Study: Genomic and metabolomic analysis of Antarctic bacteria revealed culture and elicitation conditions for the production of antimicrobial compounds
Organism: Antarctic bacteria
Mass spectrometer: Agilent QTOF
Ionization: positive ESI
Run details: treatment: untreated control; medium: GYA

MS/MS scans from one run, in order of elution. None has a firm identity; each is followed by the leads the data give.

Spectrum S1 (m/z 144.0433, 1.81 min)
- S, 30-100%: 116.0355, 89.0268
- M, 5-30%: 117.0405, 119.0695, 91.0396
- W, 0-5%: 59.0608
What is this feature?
The ion is C9H6NO+. This scan alone may not settle the call. Some main peaks are unassigned, so the spectrum may be mixed.

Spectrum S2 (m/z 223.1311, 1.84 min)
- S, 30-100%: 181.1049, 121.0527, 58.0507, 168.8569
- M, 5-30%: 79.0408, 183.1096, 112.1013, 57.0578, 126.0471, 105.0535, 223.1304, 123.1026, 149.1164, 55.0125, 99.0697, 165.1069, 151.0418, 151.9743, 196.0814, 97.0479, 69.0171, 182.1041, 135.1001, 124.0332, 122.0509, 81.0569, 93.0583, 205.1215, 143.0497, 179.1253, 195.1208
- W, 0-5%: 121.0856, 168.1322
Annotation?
Best ion formula, uncertain: C11H20NaO3+. This ion alone may not settle the call. Some main peaks are unassigned, so the spectrum may be mixed.

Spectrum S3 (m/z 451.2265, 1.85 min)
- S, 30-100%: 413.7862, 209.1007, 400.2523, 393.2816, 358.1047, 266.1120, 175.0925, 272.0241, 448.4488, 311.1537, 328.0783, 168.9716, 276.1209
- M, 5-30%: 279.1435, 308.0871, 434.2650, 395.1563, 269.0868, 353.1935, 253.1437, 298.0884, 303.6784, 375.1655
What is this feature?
The ion is C22H36NaO8+. This ion alone may not settle the call.

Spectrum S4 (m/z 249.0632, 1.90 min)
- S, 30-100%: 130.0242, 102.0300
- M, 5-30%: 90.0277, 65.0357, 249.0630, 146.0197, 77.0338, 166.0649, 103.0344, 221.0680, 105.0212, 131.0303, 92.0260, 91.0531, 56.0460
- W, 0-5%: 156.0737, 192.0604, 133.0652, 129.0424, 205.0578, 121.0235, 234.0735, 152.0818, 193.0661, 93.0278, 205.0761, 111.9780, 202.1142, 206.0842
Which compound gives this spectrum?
Best ion formula, uncertain: C15H9N2O2+. Some main peaks are unassigned, so the spectrum may be mixed.

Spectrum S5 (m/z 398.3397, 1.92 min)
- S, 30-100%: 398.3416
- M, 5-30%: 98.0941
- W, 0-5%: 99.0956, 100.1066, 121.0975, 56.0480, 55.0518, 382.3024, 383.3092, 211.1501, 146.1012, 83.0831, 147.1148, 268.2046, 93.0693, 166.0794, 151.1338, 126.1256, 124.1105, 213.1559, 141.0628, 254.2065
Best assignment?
The ion is C27H44NO+.

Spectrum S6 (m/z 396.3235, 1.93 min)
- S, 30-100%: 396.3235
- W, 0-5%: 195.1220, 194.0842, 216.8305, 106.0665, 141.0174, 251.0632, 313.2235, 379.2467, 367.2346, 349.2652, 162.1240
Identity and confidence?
The ion is C27H42NO+. This scan alone may not settle the call.

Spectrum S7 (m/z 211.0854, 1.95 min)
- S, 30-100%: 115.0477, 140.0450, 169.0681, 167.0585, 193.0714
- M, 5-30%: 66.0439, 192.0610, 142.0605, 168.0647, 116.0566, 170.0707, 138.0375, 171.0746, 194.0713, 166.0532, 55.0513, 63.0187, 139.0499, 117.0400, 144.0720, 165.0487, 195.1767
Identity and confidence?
The ion is C13H11N2O+. This scan alone may not settle the call. Some main peaks are unassigned, so the spectrum may be mixed.

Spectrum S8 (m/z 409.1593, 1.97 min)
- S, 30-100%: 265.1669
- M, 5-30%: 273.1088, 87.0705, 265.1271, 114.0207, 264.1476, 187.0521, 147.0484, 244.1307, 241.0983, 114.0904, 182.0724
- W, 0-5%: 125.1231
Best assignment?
Candidate ion formulas, none certain: C19H25N2O8+ (score 0.30, explains 80%). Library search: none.
